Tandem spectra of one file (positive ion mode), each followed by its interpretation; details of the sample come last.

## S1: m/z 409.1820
130.0498/0.228 C5H8NO3+
132.1018/0.538 C6H14NO2+
201.1232/0.629 C9H17N2O3+
211.1076/0.184 C10H15N2O3+ loss of C6H14O7
212.0916/0.356 C10H14NO4+ loss of C6H15NO6
225.1232/0.203 C11H17N2O3+ loss of C5H12O7
229.1182/0.633 C10H17N2O4+ loss of C6H12O6
234.1237/0.140
243.1338/0.390 C11H19N2O4+ loss of C5H10O6
247.1288/1.000 C10H19N2O5+ loss of C6H10O5
253.1181/0.215
271.1288/0.196 C12H19N2O5+ loss of C4H10O5
289.1392/0.845 C12H21N2O6+ loss of C4H8O4
325.1392/0.495 C15H21N2O6+ loss of CH8O4
-> C16H29N2O10+; most likely C16H28N2O10 as [M+H]+. No structure assigned. Estimated probability 0.79. Elutes at 1.4 min.

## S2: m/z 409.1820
110.0713/0.271
130.0498/0.247 C5H8NO3+
132.1019/0.655 C6H14NO2+
156.0768/0.599
201.1232/0.667 C9H17N2O3+
211.1076/0.274 C10H15N2O3+ loss of C6H14O7
212.0917/0.462 C10H14NO4+ loss of C6H15NO6
225.1233/0.295 C11H17N2O3+ loss of C5H12O7
229.1182/0.753 C10H17N2O4+ loss of C6H12O6
243.1337/0.355 C11H19N2O4+ loss of C5H10O6
247.1288/1.000 C10H19N2O5+ loss of C6H10O5
253.1183/0.231
289.1393/0.893 C12H21N2O6+ loss of C4H8O4
325.1392/0.537 C15H21N2O6+ loss of CH8O4
-> C16H29N2O10+; most likely C16H28N2O10 as [M+H]+. No structure assigned. Estimated probability 0.78. Elutes at 1.5 min.

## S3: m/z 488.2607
196.0966/0.033
214.1073/0.096 C10H16NO4+
229.1547/0.069 C11H21N2O3+
232.1180/0.137 C10H18NO5+
326.2073/0.141 C16H28N3O4+ loss of C6H10O5
452.2389/1.000 C22H34N3O7+ loss of 2 H2O
453.2423/0.145
470.2497/0.079 C22H36N3O8+ loss of H2O
488.2592/0.060 C22H38N3O9+ precursor
-> Best ion formula, uncertain: C22H38N3O9+. A better scan would help confirm this. Estimated probability 0.73. Elutes at 1.5 min.

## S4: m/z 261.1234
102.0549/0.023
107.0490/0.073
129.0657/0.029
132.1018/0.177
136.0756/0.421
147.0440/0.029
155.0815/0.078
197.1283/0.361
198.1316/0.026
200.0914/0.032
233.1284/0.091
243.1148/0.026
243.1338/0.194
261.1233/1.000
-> The ion is C14H17N2O3+. Possibly formed in the source. Elutes at 1.6 min.

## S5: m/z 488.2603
112.0755/0.036
196.0967/0.031
214.1071/0.100 C10H16NO4+
229.1546/0.066 C11H21N2O3+
232.1178/0.177 C10H18NO5+
326.2072/0.158 C16H28N3O4+ loss of C6H10O5
368.2180/0.040
404.2175/0.021
434.2284/0.021
452.2388/1.000 C22H34N3O7+ loss of 2 H2O
453.2419/0.158
470.2493/0.088 C22H36N3O8+ loss of H2O
488.2593/0.065 C22H38N3O9+ precursor
-> Best ion formula, uncertain: C22H38N3O9+. A better scan would help confirm this. Estimated probability 0.73. Elutes at 1.6 min.

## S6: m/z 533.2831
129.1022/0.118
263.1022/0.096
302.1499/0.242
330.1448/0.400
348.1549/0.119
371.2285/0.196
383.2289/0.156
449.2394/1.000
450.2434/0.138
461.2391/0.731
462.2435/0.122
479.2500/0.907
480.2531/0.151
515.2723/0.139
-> Neutral losses: H2O to 515.2723. By mass alone: 129.1022 C6H13N2O+. Formula: undetermined. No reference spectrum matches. Elutes at 1.7 min.

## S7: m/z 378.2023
136.0756/0.022
169.1335/0.180 C9H17N2O+
182.0812/0.029
197.1283/0.138 C10H17N2O2+ loss of C9H11NO3
215.1390/0.022
279.1338/1.000 C14H19N2O4+ loss of C5H9NO
280.1373/0.096
378.2018/0.068 C19H28N3O5+ precursor
-> Tentatively Val-Pro-Tyr, CC(C)C(N)C(=O)N1CCCC1C(=O)NC(Cc1ccc(O)cc1)C(=O)O or a related isomer (C19H27N3O5, [M+H]+). Class: Carboxylic acids and derivatives. Estimated probability 0.64. Elutes at 1.7 min.
Structure candidates for C19H27N3O5 [M+H]+, most likely first: Val-Pro-Tyr, CC(C)C(N)C(=O)N1CCCC1C(=O)NC(Cc1ccc(O)cc1)C(=O)O (0.64) | something else (0.36)

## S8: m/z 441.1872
112.0756/0.199 C6H10NO+
169.1335/0.091 C9H17N2O+
197.1283/0.042 C10H17N2O2+
227.1029/0.021
245.1131/1.000 C10H17N2O5+ loss of C10H12O4
246.1168/0.060
279.1338/0.082 C14H19N2O4+ loss of C6H10O5
321.1444/0.197 C16H21N2O5+ loss of C4H8O4
322.1480/0.023
405.1655/0.160 C20H25N2O7+ loss of 2 H2O
406.1690/0.025
-> Best ion formula, uncertain: C20H29N2O9+. Estimated probability 0.73. Elutes at 1.7 min.

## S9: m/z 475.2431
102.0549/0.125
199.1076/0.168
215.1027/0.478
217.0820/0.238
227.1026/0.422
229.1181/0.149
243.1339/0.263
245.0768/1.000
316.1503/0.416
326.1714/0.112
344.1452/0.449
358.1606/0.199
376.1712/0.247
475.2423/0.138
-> By mass alone: 102.0549 C4H8NO2+. Formula: undetermined. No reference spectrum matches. Elutes at 1.7 min.

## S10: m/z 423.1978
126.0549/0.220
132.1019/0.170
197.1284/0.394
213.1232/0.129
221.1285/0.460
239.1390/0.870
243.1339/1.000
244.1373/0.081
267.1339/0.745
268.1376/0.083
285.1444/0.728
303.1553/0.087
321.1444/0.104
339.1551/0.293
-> Neutral losses: C6H12O6 to 243.1339. By mass alone: 132.1019 C6H14NO2+, 126.0549 C6H8NO2+. Formula: undetermined. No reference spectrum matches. Elutes at 1.8 min.

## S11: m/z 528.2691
110.0713/0.180 C5H8N3+
156.0768/1.000 C6H10N3O2+
214.1073/0.118 C10H16NO4+
229.1546/0.130 C11H21N2O3+
235.1441/0.147 C13H19N2O2+
291.1705/0.066 C16H23N2O3+
337.1755/0.073 C17H25N2O5+ loss of C6H13N3O4
366.2136/0.481 C17H28N5O4+ loss of C6H10O5
408.1743/0.181 C14H26N5O9+ loss of C9H12
415.1935/0.180
456.2238/0.064
474.2345/0.233 C23H32N5O6+ loss of 3 H2O
492.2454/0.119 C23H34N5O7+ loss of 2 H2O
528.2768/0.423
-> C23H38N5O9+; most likely C23H37N5O9 as [M+H]+. No structure assigned. Estimated probability 0.80. Elutes at 1.8 min.

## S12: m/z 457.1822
120.0807/0.509 C8H10N+
127.0865/0.152 C6H11N2O+
148.0603/0.166 C5H10NO4+
162.0912/1.000 C10H12NO+
166.0862/0.307 C9H12NO2+
169.1335/0.103 C9H17N2O+
208.0603/0.366 C10H10NO4+
229.1546/0.362 C11H21N2O3+
278.1022/0.122 C14H16NO5+ loss of C6H13NO5
295.1286/0.455 C14H19N2O5+ loss of C6H10O5
337.1392/0.597 C16H21N2O6+ loss of C4H8O4
373.1391/0.490 C19H21N2O6+ loss of CH8O4
373.1755/0.226
421.1605/0.143 C20H25N2O8+ loss of 2 H2O
-> Best ion formula, uncertain: C20H29N2O10+. Estimated probability 0.75. Elutes at 1.8 min.

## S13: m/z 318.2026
114.0914/0.025
118.0862/0.027
132.1019/0.037
158.0965/0.023
159.1128/0.690 C7H15N2O2+ loss of C7H13NO3
160.1160/0.027
173.1284/1.000 C8H17N2O2+ loss of C6H11NO3
174.1318/0.048
187.1076/0.167 C8H15N2O3+ loss of C6H13NO2
201.1232/0.179 C9H17N2O3+ loss of C5H11NO2
231.1703/0.042 C11H23N2O3+ loss of C3H5NO2
-> C14H28N3O5+; most likely C14H27N3O5 as [M+H]+. No structure assigned. Class: Carboxylic acids and derivatives. Estimated probability 0.99. Elutes at 1.9 min.
Structure candidates for C14H27N3O5 [M+H]+, most likely first: Ser-Val-Leu, CC(C)CC(NC(=O)C(NC(=O)C(N)CO)C(C)C)C(=O)O (0.25) | Ser-Val-Ile, CCC(C)C(NC(=O)C(NC(=O)C(N)CO)C(C)C)C(=O)O (0.12) | something else (0.63)

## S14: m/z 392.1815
116.0705/0.020
120.0807/0.134 C8H10N+
148.0604/0.031
149.0233/0.056 C8H5O3+
217.1336/0.188 C13H17N2O+ loss of C6H9NO5
218.1370/0.021
245.1132/1.000 C10H17N2O5+ loss of C9H9NO
246.1165/0.056
355.1862/0.255
356.1898/0.093
392.1815/0.112 C19H26N3O6+ precursor
-> C19H26N3O6+; most likely C19H25N3O6 as [M+H]+. No structure assigned. A better scan would help confirm this. Estimated probability 0.84. Elutes at 1.9 min.

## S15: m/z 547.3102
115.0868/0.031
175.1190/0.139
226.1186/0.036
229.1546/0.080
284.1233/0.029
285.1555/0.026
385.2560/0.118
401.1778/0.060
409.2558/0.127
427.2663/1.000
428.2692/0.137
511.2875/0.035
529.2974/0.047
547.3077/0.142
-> Neutral losses: C6H10O5 to 385.2560. Formula: undetermined. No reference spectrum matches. Elutes at 1.9 min.

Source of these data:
Organism or sample type: Rhodococcus sp. OK302
Instrument: Q Exactive
Run details: extract: methanol-water (1:1); strain: Rhodococcus sp. OK302; medium: R2A; method: C18 reverse phase, positive mode, Q Exactive; material: culture supernatant
Project: Populus trees 153 microbial isolates
